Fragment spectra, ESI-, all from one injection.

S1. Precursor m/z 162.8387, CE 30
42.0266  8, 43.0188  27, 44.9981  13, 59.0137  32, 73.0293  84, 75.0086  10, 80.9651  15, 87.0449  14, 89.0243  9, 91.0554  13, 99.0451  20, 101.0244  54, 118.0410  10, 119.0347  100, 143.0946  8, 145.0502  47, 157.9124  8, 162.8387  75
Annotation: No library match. Formula: undetermined. The spectrum may be mixed. tR 0.9 min.

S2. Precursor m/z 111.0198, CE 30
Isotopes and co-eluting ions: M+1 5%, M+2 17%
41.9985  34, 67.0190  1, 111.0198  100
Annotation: Likely formula C4H4N2O2 ([M-H]-, ion C4H3N2O2-). tR 1.0 min.
Candidates for C4H4N2O2 [M-H]-, with the chance of each: Uracil, O=c1cc[nH]c(=O)[nH]1 30%; something else 70%
Peak assignments: 41.9985: CNO- (C3H3NO lost); 111.0198: precursor

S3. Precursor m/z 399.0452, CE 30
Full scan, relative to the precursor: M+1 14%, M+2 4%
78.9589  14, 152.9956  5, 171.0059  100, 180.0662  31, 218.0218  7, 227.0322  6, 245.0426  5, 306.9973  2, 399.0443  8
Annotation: [M-H]- of C9H22O13P2; best candidate, uncertain: bis(glycerophospho)glycerol, O=P(O)(OCC(O)CO)OCC(O)COP(=O)(O)OCC(O)CO. tR 1.0 min.
Candidates for C9H22O13P2 [M-H]-, with the chance of each: bis(glycerophospho)glycerol, O=P(O)(OCC(O)CO)OCC(O)COP(=O)(O)OCC(O)CO 62%; O=P(O)(OCC(O)CO)OP(=O)(OCC(O)CO)OCC(O)CO 3%; something else 35%
Peak assignments: 78.9589: O3P-; 152.9956: C3H6O5P-; 171.0059: C3H8O6P-; 227.0322: C6H12O7P-; 245.0426: C6H14O8P-; 399.0443: precursor

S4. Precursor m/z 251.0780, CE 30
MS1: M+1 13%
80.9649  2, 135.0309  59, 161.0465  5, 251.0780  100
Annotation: [M-H]- of C10H12N4O4; best candidate, uncertain: Deoxyinosine, O=c1[nH]cnc2c1ncn2C1CC(O)C(CO)O1. Likely class: Purine nucleosides. tR 1.0 min.
Candidates for C10H12N4O4 [M-H]-, with the chance of each: Deoxyinosine, O=c1[nH]cnc2c1ncn2C1CC(O)C(CO)O1 61%; 1-[4-hydroxy-5-(hydroxymethyl)oxolan-2-yl]-7H-purin-6-one, O=c1c2[nH]cnc2ncn1C1CC(O)C(CO)O1 3%; something else 36%
Peak assignments: 135.0309: C5H3N4O-; 161.0465: C7H5N4O- (C3H6O3 lost); 251.0780: precursor

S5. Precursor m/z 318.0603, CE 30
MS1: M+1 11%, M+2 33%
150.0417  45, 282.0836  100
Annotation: Likely Guanosine, Nc1nc2c(ncn2C2OC(CO)C(O)C2O)c(=O)[nH]1 (C10H13N5O5, [M+Cl]-). Likely class: Purine nucleosides. tR 1.0 min.
Candidates for C10H13N5O5 [M+Cl]-, with the chance of each: Guanosine, Nc1nc2c(ncn2C2OC(CO)C(O)C2O)c(=O)[nH]1 72%; 9-pentofuranosyl-9H-purin-6-amine 1-oxide, N=c1c2ncn(C3OC(CO)C(O)C3O)c2ncn1O 5%; Crotonoside, Nc1nc(O)nc2c1ncn2C1OC(CO)C(O)C1O 4%; something else 19%
Peak assignments: 150.0417: C5H4N5O- from *n1cnc2c(=O)[nH]c(N)nc21; 282.0836: C10H12N5O5- (HCl lost)

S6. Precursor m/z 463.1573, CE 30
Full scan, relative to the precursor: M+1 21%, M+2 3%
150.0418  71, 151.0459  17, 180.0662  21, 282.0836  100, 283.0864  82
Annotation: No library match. Formula: undetermined. tR 1.0 min.

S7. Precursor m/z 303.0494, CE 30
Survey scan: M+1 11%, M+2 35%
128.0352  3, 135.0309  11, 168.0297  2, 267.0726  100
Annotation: Likely Inosine, O=c1nc[nH]c2c1ncn2C1OC(CO)C(O)C1O (C10H12N4O5, [M+Cl]-). tR 1.0 min.
Candidates for C10H12N4O5 [M+Cl]-, with the chance of each: Inosine, O=c1nc[nH]c2c1ncn2C1OC(CO)C(O)C1O 75%; something else 25%
Peak assignments: 135.0309: C5H3N4O- from *n1cnc2c(=O)nc[nH]c21; 267.0726: C10H11N4O5- (HCl lost)

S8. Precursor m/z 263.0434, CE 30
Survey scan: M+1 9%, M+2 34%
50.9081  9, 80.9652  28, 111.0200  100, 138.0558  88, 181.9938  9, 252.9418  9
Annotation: [M+Cl]- of C9H12N2O5; best candidate, uncertain: deoxyuridine, O=c1ccn(C2CC(O)C(CO)O2)c(=O)[nH]1. tR 1.0 min.
Candidates for C9H12N2O5 [M+Cl]-, with the chance of each: deoxyuridine, O=c1ccn(C2CC(O)C(CO)O2)c(=O)[nH]1 64%; CC1OC(n2ccc(=O)[nH]c2=O)C(O)C1O 15%; O=c1ccn(C2COC(CO)C2O)c(=O)[nH]1 3%; O=c1ccn(C2OC(CO)C2CO)c(=O)[nH]1 3%; something else 15%
Peak assignments: 111.0200: C4H3N2O2-; 138.0558: C7H8NO2-

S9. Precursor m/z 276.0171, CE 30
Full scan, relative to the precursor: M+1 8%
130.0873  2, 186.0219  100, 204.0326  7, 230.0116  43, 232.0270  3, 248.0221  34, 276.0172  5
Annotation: Best ion formula, uncertain: C9H10NO7S-. tR 1.1 min.
Peak assignments: 186.0219: C7H8NO3S- (C2H2O4 lost); 204.0326: C7H10NO4S- (C2O3 lost); 230.0116: C8H8NO5S- (CH2O2 lost); 248.0221: C8H10NO6S- (CO lost); 276.0172: precursor

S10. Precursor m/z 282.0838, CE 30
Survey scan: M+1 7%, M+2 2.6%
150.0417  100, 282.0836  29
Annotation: [M-H]- of C10H13N5O5; best candidate, uncertain: Guanosine, Nc1nc2c(ncn2C2OC(CO)C(O)C2O)c(=O)[nH]1. Likely class: Purine nucleosides. tR 1.1 min.
Candidates for C10H13N5O5 [M-H]-, with the chance of each: Guanosine, Nc1nc2c(ncn2C2OC(CO)C(O)C2O)c(=O)[nH]1 65%; Crotonoside, Nc1nc(O)nc2c1ncn2C1OC(CO)C(O)C1O 6%; something else 29%
Peak assignments: 150.0417: C5H4N5O-; 282.0836: precursor

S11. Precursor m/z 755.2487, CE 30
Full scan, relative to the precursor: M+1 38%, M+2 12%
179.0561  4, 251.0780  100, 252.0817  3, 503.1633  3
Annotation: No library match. Formula: undetermined. tR 1.1 min.

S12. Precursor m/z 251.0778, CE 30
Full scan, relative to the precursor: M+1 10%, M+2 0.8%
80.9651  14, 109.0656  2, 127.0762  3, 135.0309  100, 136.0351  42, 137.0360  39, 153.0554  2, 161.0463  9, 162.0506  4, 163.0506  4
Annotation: Tentatively Deoxyinosine, O=c1[nH]cnc2c1ncn2C1CC(O)C(CO)O1 or a related isomer (C10H12N4O4, [M-H]-). tR 1.1 min.
Candidates for C10H12N4O4 [M-H]-, with the chance of each: Deoxyinosine, O=c1[nH]cnc2c1ncn2C1CC(O)C(CO)O1 47%; 1-[4-hydroxy-5-(hydroxymethyl)oxolan-2-yl]-7H-purin-6-one, O=c1c2[nH]cnc2ncn1C1CC(O)C(CO)O1 4%; something else 49%
Peak assignments: 135.0309: C5H3N4O-; 137.0360: C6H5N2O2-; 161.0463: C7H5N4O- (C3H6O3 lost)

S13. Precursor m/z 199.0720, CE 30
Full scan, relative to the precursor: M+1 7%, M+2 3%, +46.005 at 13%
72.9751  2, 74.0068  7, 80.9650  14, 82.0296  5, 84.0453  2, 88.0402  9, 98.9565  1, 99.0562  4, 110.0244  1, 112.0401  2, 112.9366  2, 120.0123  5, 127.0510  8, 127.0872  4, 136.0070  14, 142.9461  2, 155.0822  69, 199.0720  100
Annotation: Tentatively 2-[[(2S)-5-oxopyrrolidine-2-carbonyl]amino]propanoic acid, CC(NC(=O)C1CCC(=O)N1)C(=O)O or a related isomer (C8H12N2O4, [M-H]-). Likely class: Carboxylic acids and derivatives. tR 1.1 min.
Candidates for C8H12N2O4 [M-H]-, with the chance of each: 2-[[(2S)-5-oxopyrrolidine-2-carbonyl]amino]propanoic acid, CC(NC(=O)C1CCC(=O)N1)C(=O)O 69%; CC(NC1=NC(C(=O)O)CC1)C(=O)O 3%; something else 28%
Peak assignments: 82.0296: C4H4NO-; 88.0402: C3H6NO2-; 99.0562: C4H7N2O-; 127.0510: C5H7N2O2- (C3H4O2 lost); 127.0872: C6H11N2O- (C2O3 lost); 155.0822: C7H11N2O2- (CO2 lost); 199.0720: precursor

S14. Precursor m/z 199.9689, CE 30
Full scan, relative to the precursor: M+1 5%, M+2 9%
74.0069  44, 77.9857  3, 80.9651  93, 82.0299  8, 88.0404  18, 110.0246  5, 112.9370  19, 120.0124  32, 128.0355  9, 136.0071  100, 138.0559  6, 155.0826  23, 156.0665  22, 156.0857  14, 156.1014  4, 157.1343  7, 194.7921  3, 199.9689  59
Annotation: Likely Cysteine-S-sulfate, NC(CSS(=O)(=O)O)C(=O)O (C3H7NO5S2, [M-H]-). Likely class: Carboxylic acids and derivatives. tR 1.1 min.
Candidates for C3H7NO5S2 [M-H]-, with the chance of each: Cysteine-S-sulfate, NC(CSS(=O)(=O)O)C(=O)O 89%; something else 11%
Peak assignments: 74.0069: C2H4NS-; 80.9651: HO3S-; 88.0404: C3H6NO2-; 112.9370: HO3S2- (C3H5NO2 lost); 120.0124: C3H6NO2S- (SO3 lost); 136.0071: C3H6NO3S- (O2S lost); 199.9689: precursor

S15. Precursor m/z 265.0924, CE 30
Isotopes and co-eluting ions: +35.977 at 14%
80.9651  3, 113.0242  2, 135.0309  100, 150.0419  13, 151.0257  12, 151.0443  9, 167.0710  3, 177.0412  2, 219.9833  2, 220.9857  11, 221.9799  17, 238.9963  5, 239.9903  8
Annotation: Composition C10H17O8-; not identified further. This scan alone may not settle the call. tR 1.1 min.

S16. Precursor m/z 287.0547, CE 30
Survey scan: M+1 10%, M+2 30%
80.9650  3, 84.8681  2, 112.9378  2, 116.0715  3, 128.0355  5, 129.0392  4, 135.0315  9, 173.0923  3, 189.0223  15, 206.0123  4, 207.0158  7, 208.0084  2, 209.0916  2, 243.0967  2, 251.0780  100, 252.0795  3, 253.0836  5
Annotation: [M+Cl]- of C10H12N4O4; best candidate, uncertain: Deoxyinosine, O=c1[nH]cnc2c1ncn2C1CC(O)C(CO)O1. Another ion of the same compound would help confirm this. tR 1.2 min.
Peak assignments: 128.0355: C5H6NO3-; 135.0315: C5H3N4O-; 206.0123: C9H5ClN3O- (CH7NO3 lost); 251.0780: C10H11N4O4- (HCl lost)

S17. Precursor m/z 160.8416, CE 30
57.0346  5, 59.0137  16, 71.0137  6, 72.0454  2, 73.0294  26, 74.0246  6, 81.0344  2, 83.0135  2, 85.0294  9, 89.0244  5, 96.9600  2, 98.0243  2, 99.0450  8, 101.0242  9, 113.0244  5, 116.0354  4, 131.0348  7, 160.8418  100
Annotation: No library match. Formula: undetermined. The spectrum may be mixed. tR 1.2 min.

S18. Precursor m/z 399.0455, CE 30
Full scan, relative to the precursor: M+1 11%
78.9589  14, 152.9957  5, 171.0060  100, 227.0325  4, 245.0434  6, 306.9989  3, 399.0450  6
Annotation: [M-H]- of C9H22O13P2; best candidate, uncertain: bis(glycerophospho)glycerol, O=P(O)(OCC(O)CO)OCC(O)COP(=O)(O)OCC(O)CO. tR 1.2 min.
Candidates for C9H22O13P2 [M-H]-, with the chance of each: bis(glycerophospho)glycerol, O=P(O)(OCC(O)CO)OCC(O)COP(=O)(O)OCC(O)CO 64%; O=P(O)(OCC(O)CO)OP(=O)(OCC(O)CO)OCC(O)CO 3%; something else 33%
Peak assignments: 78.9589: O3P-; 152.9957: C3H6O5P-; 171.0060: C3H8O6P-; 227.0325: C6H12O7P-; 245.0434: C6H14O8P-; 399.0450: precursor

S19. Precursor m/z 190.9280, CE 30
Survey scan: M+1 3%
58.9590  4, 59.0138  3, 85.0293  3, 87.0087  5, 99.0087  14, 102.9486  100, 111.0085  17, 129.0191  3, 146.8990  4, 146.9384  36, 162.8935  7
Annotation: Reads as inorganic or metal-containing ion. tR 1.2 min.

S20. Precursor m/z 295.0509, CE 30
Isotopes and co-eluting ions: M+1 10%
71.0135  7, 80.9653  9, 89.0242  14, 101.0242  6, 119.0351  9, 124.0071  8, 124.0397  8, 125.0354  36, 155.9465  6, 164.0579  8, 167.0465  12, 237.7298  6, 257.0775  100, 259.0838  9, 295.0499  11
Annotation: [M+Cl]- of C10H14N2O6; best candidate, uncertain: 5-Methyluridine, Cc1cn(C2OC(CO)C(O)C2O)c(=O)[nH]c1=O. Likely class: Pyrimidine nucleosides. The selected precursor is its M+2 isotope peak. tR 1.2 min.

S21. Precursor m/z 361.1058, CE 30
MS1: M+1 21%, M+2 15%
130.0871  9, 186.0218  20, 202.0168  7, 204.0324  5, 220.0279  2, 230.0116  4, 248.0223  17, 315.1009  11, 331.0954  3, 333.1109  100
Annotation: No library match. Formula: undetermined. Precursor loses CO to 333.1109, CH2O2 to 315.1009. By mass alone: 130.0871 C6H12NO2-. tR 1.2 min.

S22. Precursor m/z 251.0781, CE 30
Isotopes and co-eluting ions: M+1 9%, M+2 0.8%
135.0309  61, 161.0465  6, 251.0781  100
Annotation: [M-H]- of C10H12N4O4; best candidate, uncertain: Deoxyinosine, O=c1[nH]cnc2c1ncn2C1CC(O)C(CO)O1. Likely class: Purine nucleosides. tR 1.2 min.
Candidates for C10H12N4O4 [M-H]-, with the chance of each: Deoxyinosine, O=c1[nH]cnc2c1ncn2C1CC(O)C(CO)O1 61%; 1-[4-hydroxy-5-(hydroxymethyl)oxolan-2-yl]-7H-purin-6-one, O=c1c2[nH]cnc2ncn1C1CC(O)C(CO)O1 3%; something else 36%
Peak assignments: 135.0309: C5H3N4O-; 161.0465: C7H5N4O- (C3H6O3 lost); 251.0781: precursor

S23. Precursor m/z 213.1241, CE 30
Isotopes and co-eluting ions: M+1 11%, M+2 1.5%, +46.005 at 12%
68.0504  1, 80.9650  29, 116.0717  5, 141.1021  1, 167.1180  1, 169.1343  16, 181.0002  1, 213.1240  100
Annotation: Composition C10H17N2O3-; not identified further. tR 1.2 min.

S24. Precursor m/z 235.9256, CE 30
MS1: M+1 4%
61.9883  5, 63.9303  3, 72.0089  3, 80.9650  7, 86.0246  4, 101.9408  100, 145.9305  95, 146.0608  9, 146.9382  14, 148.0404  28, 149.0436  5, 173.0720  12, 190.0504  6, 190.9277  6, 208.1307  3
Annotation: Reads as inorganic or metal-containing ion. This scan alone may not settle the call. tR 1.2 min.

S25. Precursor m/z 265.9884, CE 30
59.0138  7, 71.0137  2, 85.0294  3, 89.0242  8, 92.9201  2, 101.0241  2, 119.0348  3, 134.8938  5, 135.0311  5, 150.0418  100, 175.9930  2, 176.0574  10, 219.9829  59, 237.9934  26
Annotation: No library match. Formula: undetermined. Precursor loses CH2O2 to 219.9829. By mass alone: 59.0138 C2H3O2-. The spectrum may be mixed. tR 1.2 min.

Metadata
Species: Mus musculus
Instrument: Thermo Orbitrap Exploris 120
Run details: extract: 80% methanol-water; dose: 12 mg/kg; treatment: sodium fluoride (gavage); material: ileal contents; time: 8 weeks; strain: C57BL/6J
Project: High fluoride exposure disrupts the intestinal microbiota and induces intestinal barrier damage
